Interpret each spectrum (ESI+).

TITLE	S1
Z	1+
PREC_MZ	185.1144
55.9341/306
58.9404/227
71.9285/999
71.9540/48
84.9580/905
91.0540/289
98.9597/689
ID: Reads as inorganic or metal-containing ion. This scan alone may not settle the call. RT 331 s.

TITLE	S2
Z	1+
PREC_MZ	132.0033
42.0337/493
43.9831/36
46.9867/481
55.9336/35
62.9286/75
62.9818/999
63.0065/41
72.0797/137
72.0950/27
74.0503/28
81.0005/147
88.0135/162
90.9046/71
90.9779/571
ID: Reads as inorganic or metal-containing ion. RT 328 s.

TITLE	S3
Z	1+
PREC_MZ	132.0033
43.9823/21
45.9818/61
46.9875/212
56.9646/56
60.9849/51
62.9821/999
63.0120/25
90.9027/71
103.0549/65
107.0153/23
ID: Reads as inorganic or metal-containing ion. RT 330 s.

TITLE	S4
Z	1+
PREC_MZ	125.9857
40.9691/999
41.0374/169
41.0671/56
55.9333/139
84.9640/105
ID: Reads as inorganic or metal-containing ion. RT 331 s.

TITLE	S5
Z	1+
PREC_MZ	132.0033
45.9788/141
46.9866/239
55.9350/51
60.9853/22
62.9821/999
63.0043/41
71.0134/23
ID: Reads as inorganic or metal-containing ion. RT 332 s.

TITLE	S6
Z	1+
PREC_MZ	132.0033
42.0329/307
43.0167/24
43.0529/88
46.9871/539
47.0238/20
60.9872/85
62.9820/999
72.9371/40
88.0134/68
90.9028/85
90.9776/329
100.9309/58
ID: Reads as inorganic or metal-containing ion. RT 332 s.

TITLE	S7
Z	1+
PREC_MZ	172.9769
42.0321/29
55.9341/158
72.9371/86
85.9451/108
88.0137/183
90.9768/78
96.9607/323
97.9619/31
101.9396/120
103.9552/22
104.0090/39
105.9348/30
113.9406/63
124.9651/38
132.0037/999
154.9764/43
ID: Reads as inorganic or metal-containing ion. RT 329 s.

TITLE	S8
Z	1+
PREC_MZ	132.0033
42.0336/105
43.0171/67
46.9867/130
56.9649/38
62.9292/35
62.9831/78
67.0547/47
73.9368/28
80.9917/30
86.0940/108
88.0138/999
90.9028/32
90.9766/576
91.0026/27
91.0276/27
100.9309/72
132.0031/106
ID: Likely salt cluster ion: C3H4NO2Na2+. This scan alone may not settle the call. RT 330 s.

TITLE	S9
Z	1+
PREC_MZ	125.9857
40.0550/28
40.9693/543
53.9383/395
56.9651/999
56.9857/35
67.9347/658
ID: Reads as inorganic or metal-containing ion. RT 330 s.

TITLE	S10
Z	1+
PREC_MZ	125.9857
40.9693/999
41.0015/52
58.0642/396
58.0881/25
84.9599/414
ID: Reads as inorganic or metal-containing ion. This scan alone may not settle the call. RT 327 s.

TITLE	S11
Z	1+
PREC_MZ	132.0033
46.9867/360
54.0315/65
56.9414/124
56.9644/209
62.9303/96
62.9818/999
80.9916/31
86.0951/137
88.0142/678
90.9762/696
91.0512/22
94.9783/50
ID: Reads as inorganic or metal-containing ion. RT 326 s.

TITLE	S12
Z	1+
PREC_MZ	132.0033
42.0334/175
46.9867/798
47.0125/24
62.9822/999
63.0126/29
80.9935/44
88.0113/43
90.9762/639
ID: Reads as inorganic or metal-containing ion. RT 330 s.

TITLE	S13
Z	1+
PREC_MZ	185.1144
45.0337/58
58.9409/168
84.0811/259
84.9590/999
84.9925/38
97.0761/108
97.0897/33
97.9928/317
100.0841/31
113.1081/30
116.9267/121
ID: Reads as inorganic or metal-containing ion. This scan alone may not settle the call. RT 329 s.

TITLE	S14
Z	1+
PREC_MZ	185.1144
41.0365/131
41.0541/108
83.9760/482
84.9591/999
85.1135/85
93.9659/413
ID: Reads as inorganic or metal-containing ion. This scan alone may not settle the call. RT 326 s.

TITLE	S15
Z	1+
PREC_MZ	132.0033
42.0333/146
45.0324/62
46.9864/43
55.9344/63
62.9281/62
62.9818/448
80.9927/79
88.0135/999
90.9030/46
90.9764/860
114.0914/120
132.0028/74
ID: Likely salt cluster ion: C3H4NO2Na2+. This scan alone may not settle the call. RT 325 s.

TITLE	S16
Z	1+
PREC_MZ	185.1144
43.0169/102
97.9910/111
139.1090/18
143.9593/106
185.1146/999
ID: Reads as inorganic or metal-containing ion. This scan alone may not settle the call. RT 333 s.

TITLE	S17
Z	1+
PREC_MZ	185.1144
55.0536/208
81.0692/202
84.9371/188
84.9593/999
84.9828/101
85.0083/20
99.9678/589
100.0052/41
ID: Reads as inorganic or metal-containing ion. This scan alone may not settle the call. RT 325 s.

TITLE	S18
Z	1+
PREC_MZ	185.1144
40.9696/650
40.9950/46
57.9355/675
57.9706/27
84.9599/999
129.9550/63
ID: Reads as inorganic or metal-containing ion. This scan alone may not settle the call. RT 327 s.

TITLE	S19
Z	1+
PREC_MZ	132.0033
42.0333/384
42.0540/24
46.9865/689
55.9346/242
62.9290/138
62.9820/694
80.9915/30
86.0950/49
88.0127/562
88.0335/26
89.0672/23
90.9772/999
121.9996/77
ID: Reads as inorganic or metal-containing ion. RT 325 s.

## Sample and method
Organism or sample type: Aspergillus section Flavi
Instrument: Agilent Quadrupole Time-of-Flight LC/MS
Study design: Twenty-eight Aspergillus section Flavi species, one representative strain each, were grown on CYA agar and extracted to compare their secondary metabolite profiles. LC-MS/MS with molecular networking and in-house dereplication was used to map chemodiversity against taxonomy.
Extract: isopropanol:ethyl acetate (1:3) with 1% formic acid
Medium: Czapek yeast agar (CYA)
Material: agar culture plugs
Time: 7 days
Data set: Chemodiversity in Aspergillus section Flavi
